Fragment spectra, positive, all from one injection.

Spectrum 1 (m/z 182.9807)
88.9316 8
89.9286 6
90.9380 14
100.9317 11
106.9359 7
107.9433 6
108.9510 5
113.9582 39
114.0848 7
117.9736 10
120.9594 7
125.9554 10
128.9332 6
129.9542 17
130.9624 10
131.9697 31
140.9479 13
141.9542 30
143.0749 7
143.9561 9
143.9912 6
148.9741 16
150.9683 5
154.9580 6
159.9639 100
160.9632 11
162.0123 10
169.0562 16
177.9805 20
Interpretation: Likely inorganic or metal-containing ion. Estimated probability 0.80. Retention time: 37 s.

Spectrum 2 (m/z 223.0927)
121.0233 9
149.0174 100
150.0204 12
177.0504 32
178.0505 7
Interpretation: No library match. Formula candidates: C9H20O2PS+ (score 0.09, explains 70%). Losses from the precursor: C2H6O to 177.0504. Retention time: 212 s.

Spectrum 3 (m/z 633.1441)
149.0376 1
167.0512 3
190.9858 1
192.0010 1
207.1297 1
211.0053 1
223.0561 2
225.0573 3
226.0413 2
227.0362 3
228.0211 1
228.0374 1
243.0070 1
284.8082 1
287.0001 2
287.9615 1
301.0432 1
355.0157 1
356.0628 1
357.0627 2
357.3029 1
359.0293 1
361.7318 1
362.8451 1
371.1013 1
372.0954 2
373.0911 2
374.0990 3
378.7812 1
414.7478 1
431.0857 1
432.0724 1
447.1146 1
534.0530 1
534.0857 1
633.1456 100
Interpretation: Ion formula probably C27H30NaO16+. A better scan would help confirm this. Estimated probability 0.70. Retention time: 441 s.
Peaks:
- m/z 633.1456 C27H30NaO16+ (precursor)
- m/z 447.1146 C18H23O13+
- m/z 372.0954 C21H17NaO5+•
- m/z 355.0157 C10H11O14+
- m/z 287.0001 C8H8NaO10+
- m/z 223.0561 C9H12NaO5+
- m/z 211.0053 C3H8NaO9+
- m/z 192.0010 C7H5NaO5+•

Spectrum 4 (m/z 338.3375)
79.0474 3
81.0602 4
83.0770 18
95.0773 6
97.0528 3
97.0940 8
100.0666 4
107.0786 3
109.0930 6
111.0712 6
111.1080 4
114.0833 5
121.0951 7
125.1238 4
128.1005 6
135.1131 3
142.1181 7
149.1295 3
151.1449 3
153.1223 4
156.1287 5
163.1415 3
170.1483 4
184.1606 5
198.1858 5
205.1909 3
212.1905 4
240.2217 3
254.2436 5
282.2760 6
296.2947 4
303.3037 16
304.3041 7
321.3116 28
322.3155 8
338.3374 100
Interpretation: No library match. No confident formula. Losses from the precursor: NH3 to 321.3116, C4H8 to 282.2760. Retention time: 465 s.

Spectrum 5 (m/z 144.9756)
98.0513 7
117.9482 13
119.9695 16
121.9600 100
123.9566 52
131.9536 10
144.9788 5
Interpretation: Likely inorganic or metal-containing ion. Estimated probability 0.80. Retention time: 502 s.

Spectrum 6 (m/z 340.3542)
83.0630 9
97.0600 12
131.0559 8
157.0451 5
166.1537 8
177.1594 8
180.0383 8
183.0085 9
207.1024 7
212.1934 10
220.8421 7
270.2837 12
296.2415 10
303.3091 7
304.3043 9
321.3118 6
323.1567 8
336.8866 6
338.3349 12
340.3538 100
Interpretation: Ion formula probably C22H46NO+. A better scan would help confirm this. Retention time: 506 s.

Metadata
Mass spectrometer: maXis
Study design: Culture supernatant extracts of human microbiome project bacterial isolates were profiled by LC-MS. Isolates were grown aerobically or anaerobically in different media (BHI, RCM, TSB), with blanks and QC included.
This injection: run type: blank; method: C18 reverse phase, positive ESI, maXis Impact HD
Study: HMP cultures full set
Keywords: bacteria, cultures, gut
